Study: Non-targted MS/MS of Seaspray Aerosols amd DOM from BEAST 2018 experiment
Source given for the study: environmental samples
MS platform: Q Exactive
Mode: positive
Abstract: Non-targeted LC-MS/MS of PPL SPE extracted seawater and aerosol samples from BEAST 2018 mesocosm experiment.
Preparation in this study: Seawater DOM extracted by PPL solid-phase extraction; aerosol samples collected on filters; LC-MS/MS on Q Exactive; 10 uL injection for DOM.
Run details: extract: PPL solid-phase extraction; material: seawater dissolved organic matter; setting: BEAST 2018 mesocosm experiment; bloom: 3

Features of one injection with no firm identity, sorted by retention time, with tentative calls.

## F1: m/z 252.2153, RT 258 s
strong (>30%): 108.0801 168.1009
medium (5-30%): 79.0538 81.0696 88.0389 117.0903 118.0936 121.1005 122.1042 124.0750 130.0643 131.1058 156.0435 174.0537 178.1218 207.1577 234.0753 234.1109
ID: Precursor loses C2H7N to 207.1577.

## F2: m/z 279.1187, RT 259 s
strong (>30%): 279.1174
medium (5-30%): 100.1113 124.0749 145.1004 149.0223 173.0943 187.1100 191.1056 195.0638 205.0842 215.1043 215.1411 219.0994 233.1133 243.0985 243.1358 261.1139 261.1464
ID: Precursor loses 2 H2O to 243.0985, CH2O2 to 233.1133, CH2O2 + H2O to 215.1043.

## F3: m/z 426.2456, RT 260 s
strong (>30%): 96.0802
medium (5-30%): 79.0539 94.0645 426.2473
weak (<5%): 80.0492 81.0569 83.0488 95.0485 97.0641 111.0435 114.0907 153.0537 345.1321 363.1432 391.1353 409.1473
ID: Fragments with one fitting formula: 96.0802 C6H10N+, 94.0645 C6H8N+, 79.0539 C6H7+. Tentative formulas, best first: C22H36NO7+ (score 0.86, explains 86%).

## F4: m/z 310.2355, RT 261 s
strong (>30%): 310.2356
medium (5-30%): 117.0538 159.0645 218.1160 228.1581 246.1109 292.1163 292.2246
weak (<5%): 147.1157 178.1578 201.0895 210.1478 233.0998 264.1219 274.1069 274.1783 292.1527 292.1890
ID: The ion is C18H32NO3+.

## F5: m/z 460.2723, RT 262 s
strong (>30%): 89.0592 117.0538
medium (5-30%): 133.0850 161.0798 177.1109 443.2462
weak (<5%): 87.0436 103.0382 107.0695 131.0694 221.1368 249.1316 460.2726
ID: Likely COC(=O)COCCOCCOCCOCCOCCOCCOCCOCCO (C19H38O11, [M+NH4]+). Likely class: Carboxylic acids and derivatives. (p = 0.74).
Peak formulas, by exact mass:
- 89.0592 C4H9O2+ (piece *CCOCCO)
- 117.0538 C5H9O3+
- 133.0850 C6H13O3+ (piece *CCOCCOCCO)
- 161.0798 C7H13O4+
- 177.1109 C8H17O4+ (piece *CCOCCOCCOCCO)
- 443.2462 C19H39O11+ (NH3 lost)
- 460.2726 C19H42NO11+ precursor
Possible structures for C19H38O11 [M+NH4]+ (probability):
- COC(=O)COCCOCCOCCOCCOCCOCCOCCOCCO: 0.74
- O=C(O)CCOCCOCCOCCOCCOCCOCCOCCOCCO: 0.05
- other: 0.21

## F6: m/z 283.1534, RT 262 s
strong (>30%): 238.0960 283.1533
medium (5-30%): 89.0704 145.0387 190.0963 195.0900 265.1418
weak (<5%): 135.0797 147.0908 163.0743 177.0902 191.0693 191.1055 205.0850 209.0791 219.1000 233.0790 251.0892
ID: Likely calcium adduct ion: CaC10H26N3O2Na+. (p = 0.61)

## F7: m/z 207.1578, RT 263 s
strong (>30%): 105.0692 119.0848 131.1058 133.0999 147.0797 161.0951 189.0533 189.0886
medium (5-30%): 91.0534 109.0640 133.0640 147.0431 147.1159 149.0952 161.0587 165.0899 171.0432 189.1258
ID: C10H23O4+; most likely C10H22O4 as [M+H]+. No structure assigned.

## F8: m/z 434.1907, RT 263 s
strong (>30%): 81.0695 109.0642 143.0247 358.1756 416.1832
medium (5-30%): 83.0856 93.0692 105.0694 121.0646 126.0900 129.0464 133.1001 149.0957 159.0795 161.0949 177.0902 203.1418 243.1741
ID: Fragments with one fitting formula: 133.1001 C10H13+, 126.0900 C7H12NO+, 109.0642 C7H9O+, 105.0694 C8H9+, 93.0692 C7H9+, 81.0695 C6H9+.

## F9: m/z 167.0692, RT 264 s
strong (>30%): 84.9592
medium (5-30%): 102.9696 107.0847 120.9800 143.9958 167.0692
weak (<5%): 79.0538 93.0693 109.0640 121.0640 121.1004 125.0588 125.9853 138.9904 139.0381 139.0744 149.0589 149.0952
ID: C9H11O3+; most likely C9H10O3 as [M+H]+. No structure assigned. Much of the strong signal is not assigned to this ion.

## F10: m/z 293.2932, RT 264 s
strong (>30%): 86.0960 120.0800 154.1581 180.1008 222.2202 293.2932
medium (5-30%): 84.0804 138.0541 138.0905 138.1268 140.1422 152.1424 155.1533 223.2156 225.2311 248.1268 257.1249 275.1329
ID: The ion is C19H37N2+. A better scan would help confirm this. (p = 0.96).
Peak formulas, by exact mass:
- 84.0804 C5H10N+
- 86.0960 C5H12N+
- 120.0800 C8H10N+
- 138.1268 C9H16N+
- 140.1422 C9H18N+
- 152.1424 C10H18N+
- 154.1581 C10H20N+
- 155.1533 C9H19N2+
- 222.2202 C15H28N+ (C4H9N lost)
- 223.2156 C14H27N2+ (C5H10 lost)
- 225.2311 C14H29N2+ (C5H8 lost)
- 293.2932 C19H37N2+ precursor

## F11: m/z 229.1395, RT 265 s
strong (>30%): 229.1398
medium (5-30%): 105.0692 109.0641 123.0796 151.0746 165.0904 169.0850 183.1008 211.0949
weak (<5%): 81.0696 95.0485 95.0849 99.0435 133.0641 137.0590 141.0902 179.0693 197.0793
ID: The ion is C10H22NaO4+. This ion alone may not settle the call.

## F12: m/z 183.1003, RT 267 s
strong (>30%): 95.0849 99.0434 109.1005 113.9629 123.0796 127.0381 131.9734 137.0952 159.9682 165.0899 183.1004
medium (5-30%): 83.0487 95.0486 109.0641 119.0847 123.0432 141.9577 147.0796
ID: C10H15O3+; most likely C10H14O3 as [M+H]+. No structure assigned. (p = 0.78).
Peak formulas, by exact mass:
- 83.0487 C5H7O+
- 95.0486 C6H7O+ (C4H8O2 lost)
- 95.0849 C7H11+ (C3H4O3 lost)
- 99.0434 C5H7O2+ (C5H8O lost)
- 109.0641 C7H9O+ (C3H6O2 lost)
- 109.1005 C8H13+ (C2H2O3 lost)
- 119.0847 C9H11+ (CH2O2 + H2O lost)
- 123.0432 C7H7O2+ (C3H8O lost)
- 123.0796 C8H11O+ (C2H4O2 lost)
- 127.0381 C6H7O3+ (C4H8 lost)
- 137.0952 C9H13O+ (CH2O2 lost)
- 147.0796 C10H11O+ (2 H2O lost)
- 165.0899 C10H13O2+ (H2O lost)
- 183.1004 C10H15O3+ precursor

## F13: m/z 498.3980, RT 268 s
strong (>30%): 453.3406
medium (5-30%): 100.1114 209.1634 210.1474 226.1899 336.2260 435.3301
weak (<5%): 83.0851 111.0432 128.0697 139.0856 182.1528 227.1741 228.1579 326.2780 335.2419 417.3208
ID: Precursor loses C2H7N to 453.3406. Fragments with one fitting formula: 100.1114 C6H14N+.

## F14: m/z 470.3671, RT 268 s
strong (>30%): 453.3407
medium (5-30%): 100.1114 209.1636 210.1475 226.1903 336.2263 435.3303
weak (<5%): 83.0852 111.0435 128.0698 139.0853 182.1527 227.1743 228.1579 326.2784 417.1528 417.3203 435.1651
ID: [M+NH4]+ of C24H44N4O4; best candidate, uncertain: O=C1CCCCC(=O)NCCCCCCNC(=O)CCCCC(=O)NCCCCCCN1. (p = 0.68).
Peak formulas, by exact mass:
- 100.1114 C6H14N+
- 182.1527 C11H20NO+
- 209.1636 C12H21N2O+
- 210.1475 C12H20NO2+
- 226.1903 C12H24N3O+
- 435.3303 C24H43N4O3+ (H2O + NH3 lost)
- 453.3407 C24H45N4O4+ (NH3 lost)
Possible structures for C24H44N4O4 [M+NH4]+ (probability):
- O=C1CCCCC(=O)NCCCCCCNC(=O)CCCCC(=O)NCCCCCCN1: 0.68
- other: 0.32

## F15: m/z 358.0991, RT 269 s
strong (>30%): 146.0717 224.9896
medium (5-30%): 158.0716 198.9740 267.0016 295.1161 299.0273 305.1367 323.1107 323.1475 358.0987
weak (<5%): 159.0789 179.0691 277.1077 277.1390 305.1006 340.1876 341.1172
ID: Reads as metal adduct ion. (p = 0.52)

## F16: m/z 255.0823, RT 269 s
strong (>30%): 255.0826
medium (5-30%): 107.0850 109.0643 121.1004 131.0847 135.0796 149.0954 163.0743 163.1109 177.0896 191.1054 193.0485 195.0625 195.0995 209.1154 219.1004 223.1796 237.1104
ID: The ion is C10H16NaO6+.

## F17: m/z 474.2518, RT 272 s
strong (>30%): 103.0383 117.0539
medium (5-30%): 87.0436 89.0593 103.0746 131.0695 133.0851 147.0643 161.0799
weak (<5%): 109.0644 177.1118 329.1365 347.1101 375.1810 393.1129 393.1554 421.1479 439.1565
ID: [M+NH4]+ of C19H36O12; a weak lead is COC(=O)COCCOCCOCCOCCOCCOCCOCCOCC(=O)O or something close to it. Likely class: Carboxylic acids and derivatives. (p = 0.51).
Peak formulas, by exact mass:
- 87.0436 C4H7O2+
- 89.0593 C4H9O2+
- 103.0383 C4H7O3+
- 103.0746 C5H11O2+
- 117.0539 C5H9O3+
- 131.0695 C6H11O3+
- 133.0851 C6H13O3+
- 147.0643 C6H11O4+
- 161.0799 C7H13O4+
- 177.1118 C8H17O4+
Possible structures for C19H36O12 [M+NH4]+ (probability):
- COC(=O)COCCOCCOCCOCCOCCOCCOCCOCC(=O)O: 0.21
- other: 0.79

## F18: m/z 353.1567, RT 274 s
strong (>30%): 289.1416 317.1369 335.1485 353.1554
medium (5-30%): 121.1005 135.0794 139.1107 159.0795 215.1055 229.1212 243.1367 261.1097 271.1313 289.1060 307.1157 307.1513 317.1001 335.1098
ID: C18H25O7+; most likely C18H24O7 as [M+H]+. No structure assigned. (p = 0.94).
Peak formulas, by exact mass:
- 121.1005 C9H13+
- 135.0794 C9H11O+
- 139.1107 C9H15O+
- 159.0795 C11H11O+
- 215.1055 C14H15O2+
- 229.1212 C15H17O2+
- 243.1367 C16H19O2+
- 261.1097 C15H17O4+ (C3H8O3 lost)
- 271.1313 C17H19O3+ (CH6O4 lost)
- 289.1060 C16H17O5+ (C2H8O2 lost)
- 289.1416 C17H21O4+ (CH2O2 + H2O lost)
- 307.1157 C16H19O6+ (C2H6O lost)
- 307.1513 C17H23O5+ (CH2O2 lost)
- 317.1369 C18H21O5+ (2 H2O lost)
- 353.1554 C18H25O7+ precursor

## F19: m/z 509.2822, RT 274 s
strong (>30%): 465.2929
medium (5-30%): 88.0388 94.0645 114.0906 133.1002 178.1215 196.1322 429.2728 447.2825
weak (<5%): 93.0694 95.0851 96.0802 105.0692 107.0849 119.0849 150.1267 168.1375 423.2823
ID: Tentative composition C26H41N2O8+. (p = 0.65).
Peak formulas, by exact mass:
- 88.0388 C3H6NO2+
- 93.0694 C7H9+
- 94.0645 C6H8N+
- 96.0802 C6H10N+
- 114.0906 C6H12NO+
- 133.1002 C10H13+
- 178.1215 C11H16NO+
- 196.1322 C11H18NO2+
- 429.2728 C25H37N2O4+ (CH4O4 lost)
- 447.2825 C25H39N2O5+ (CH2O3 lost)
- 465.2929 C25H41N2O6+ (CO2 lost)

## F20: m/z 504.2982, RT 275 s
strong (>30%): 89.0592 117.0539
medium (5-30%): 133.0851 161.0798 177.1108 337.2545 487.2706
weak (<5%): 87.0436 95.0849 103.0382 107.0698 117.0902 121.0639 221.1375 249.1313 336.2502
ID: Likely COC(=O)COCCOCCOCCOCCOCCOCCOCCOCCOCCO (C21H42O12, [M+NH4]+). Likely class: Carboxylic acids and derivatives. (p = 0.78).
Peak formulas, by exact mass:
- 89.0592 C4H9O2+ (piece *CCOCCO)
- 117.0539 C5H9O3+
- 133.0851 C6H13O3+ (piece *CCOCCOCCO)
- 161.0798 C7H13O4+
- 177.1108 C8H17O4+ (piece *CCOCCOCCOCCO)
- 487.2706 C21H43O12+ (NH3 lost)
Possible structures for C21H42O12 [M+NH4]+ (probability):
- COC(=O)COCCOCCOCCOCCOCCOCCOCCOCCOCCO: 0.78
- other: 0.22

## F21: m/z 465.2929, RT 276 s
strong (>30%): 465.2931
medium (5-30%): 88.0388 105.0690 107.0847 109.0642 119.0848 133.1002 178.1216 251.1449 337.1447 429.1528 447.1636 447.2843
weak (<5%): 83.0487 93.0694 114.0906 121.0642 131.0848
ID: Fragments with one fitting formula: 133.1002 C10H13+, 131.0848 C10H11+, 121.0642 C8H9O+, 119.0848 C9H11+, 114.0906 C6H12NO+, 109.0642 C7H9O+, 107.0847 C8H11+, 105.0690 C8H9+, 93.0694 C7H9+, 88.0388 C3H6NO2+, 83.0487 C5H7O+.

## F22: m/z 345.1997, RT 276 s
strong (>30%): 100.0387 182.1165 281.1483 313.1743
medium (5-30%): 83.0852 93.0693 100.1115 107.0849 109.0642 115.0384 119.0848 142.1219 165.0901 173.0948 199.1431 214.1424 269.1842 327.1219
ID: [M+H]+ of C16H28N2O6; best candidate, uncertain: COC(=O)CCC(=O)NCCCCCCNC(=O)CCC(=O)OC. (p = 0.67).
Peak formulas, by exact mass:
- 83.0852 C6H11+
- 93.0693 C7H9+
- 100.0387 C4H6NO2+
- 100.1115 C6H14N+
- 107.0849 C8H11+
- 109.0642 C7H9O+
- 115.0384 C5H7O3+
- 119.0848 C9H11+
- 142.1219 C8H16NO+
- 165.0901 C10H13O2+
- 173.0948 C12H13O+
- 182.1165 C10H16NO2+
- 199.1431 C10H19N2O2+
- 214.1424 C11H20NO3+
- 269.1842 C14H25N2O3+ (C2H4O3 lost)
- 281.1483 C14H21N2O4+ (C2H8O2 lost)
- 313.1743 C15H25N2O5+ (CH4O lost)
Possible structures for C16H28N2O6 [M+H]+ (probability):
- COC(=O)CCC(=O)NCCCCCCNC(=O)CCC(=O)OC: 0.67
- other: 0.33

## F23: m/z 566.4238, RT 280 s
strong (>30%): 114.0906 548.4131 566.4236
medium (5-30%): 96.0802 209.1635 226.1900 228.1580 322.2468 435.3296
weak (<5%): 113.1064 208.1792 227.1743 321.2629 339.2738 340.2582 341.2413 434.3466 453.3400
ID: [M+H]+ of C30H55N5O5; best candidate, uncertain: O=C1CCCCCNC(=O)CCCCCNC(=O)CCCCCNC(=O)CCCCCNC(=O)CCCCCN1. (p = 0.58).
Peak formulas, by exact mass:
- 96.0802 C6H10N+
- 113.1064 C6H13N2+
- 114.0906 C6H12NO+
- 208.1792 C12H22N3+
- 209.1635 C12H21N2O+
- 226.1900 C12H24N3O+
- 227.1743 C12H23N2O2+
- 228.1580 C12H22NO3+
- 321.2629 C18H33N4O+
- 322.2468 C18H32N3O2+
- 339.2738 C18H35N4O2+
- 341.2413 C18H33N2O4+
- 434.3466 C24H44N5O2+
- 435.3296 C24H43N4O3+
- 453.3400 C24H45N4O4+
- 548.4131 C30H54N5O4+ (H2O lost)
- 566.4236 C30H56N5O5+ precursor
Possible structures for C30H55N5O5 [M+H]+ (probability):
- O=C1CCCCCNC(=O)CCCCCNC(=O)CCCCCNC(=O)CCCCCNC(=O)CCCCCN1: 0.58
- other: 0.42

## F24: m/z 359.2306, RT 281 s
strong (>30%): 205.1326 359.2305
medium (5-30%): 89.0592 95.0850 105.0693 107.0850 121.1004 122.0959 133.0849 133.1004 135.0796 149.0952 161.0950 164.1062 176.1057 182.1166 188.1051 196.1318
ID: C21H31N2O3+; most likely C21H30N2O3 as [M+H]+. No structure assigned. (p = 0.80).
Peak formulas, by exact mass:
- 95.0850 C7H11+
- 105.0693 C8H9+
- 107.0850 C8H11+
- 121.1004 C9H13+
- 122.0959 C8H12N+
- 133.1004 C10H13+
- 135.0796 C9H11O+
- 149.0952 C10H13O+
- 161.0950 C11H13O+
- 164.1062 C10H14NO+
- 176.1057 C11H14NO+
- 182.1166 C10H16NO2+
- 188.1051 C12H14NO+
- 196.1318 C11H18NO2+
- 205.1326 C12H17N2O+
- 359.2305 C21H31N2O3+ precursor

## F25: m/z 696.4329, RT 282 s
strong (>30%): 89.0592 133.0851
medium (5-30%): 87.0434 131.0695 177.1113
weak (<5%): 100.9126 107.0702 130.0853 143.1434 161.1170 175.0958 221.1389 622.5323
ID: Likely HO-PEG15-OH, OCCOCCOCCOCCOCCOCCOCCOCCOCCOCCOCCOCCOCCOCCOCCO (C30H62O16, [M+NH4]+). Likely class: Organooxygen compounds. (p = 0.89).
Peak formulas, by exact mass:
- 87.0434 C4H7O2+
- 89.0592 C4H9O2+ (piece *CCOCCO)
- 131.0695 C6H11O3+
- 133.0851 C6H13O3+ (piece *CCOCCOCCO)
- 177.1113 C8H17O4+ (piece *CCOCCOCCOCCO)
Possible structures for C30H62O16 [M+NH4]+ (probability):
- HO-PEG15-OH, OCCOCCOCCOCCOCCOCCOCCOCCOCCOCCOCCOCCOCCOCCOCCO: 0.89
- other: 0.11
